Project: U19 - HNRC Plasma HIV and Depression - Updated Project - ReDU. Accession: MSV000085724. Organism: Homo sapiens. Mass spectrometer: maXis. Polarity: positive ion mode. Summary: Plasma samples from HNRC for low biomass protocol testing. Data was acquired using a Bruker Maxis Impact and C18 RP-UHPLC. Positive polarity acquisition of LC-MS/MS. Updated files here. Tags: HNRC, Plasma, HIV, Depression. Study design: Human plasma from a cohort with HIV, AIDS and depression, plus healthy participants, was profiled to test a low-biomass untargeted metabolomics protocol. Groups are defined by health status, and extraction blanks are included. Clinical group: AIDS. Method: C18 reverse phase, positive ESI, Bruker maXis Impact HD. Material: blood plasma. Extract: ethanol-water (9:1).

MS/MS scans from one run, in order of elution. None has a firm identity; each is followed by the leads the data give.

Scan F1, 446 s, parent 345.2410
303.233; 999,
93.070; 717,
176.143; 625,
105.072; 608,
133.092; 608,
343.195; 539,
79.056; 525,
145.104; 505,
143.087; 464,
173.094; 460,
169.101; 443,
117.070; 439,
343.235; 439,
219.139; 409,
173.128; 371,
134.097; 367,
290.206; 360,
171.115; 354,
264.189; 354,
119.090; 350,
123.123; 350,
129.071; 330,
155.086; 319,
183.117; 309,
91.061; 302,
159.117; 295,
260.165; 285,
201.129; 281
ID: Tentative composition C20H34NaO3+.

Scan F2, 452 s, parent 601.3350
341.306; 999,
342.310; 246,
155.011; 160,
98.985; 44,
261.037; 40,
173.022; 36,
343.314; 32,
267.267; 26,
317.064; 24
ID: Probably LPI 18:0, C27H53O12P, as [M+H]+. Estimated probability 0.78.
Peak formulas, by exact mass: 98.985 H4O4P+ | 155.011 C3H8O5P+ | 341.306 C21H41O3+

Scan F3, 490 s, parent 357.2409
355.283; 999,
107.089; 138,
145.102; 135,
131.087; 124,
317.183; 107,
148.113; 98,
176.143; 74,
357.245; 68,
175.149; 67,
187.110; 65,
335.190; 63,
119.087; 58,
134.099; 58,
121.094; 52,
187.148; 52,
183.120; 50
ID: Fragments with one fitting formula: 148.113 C10H14N+, 145.102 C11H13+, 119.087 C9H11+.

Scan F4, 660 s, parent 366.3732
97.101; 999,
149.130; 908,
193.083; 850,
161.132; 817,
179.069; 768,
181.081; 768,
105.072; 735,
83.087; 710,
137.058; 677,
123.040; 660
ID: Tentative composition C24H48NO+. Some main peaks are unassigned, so the spectrum may be mixed.
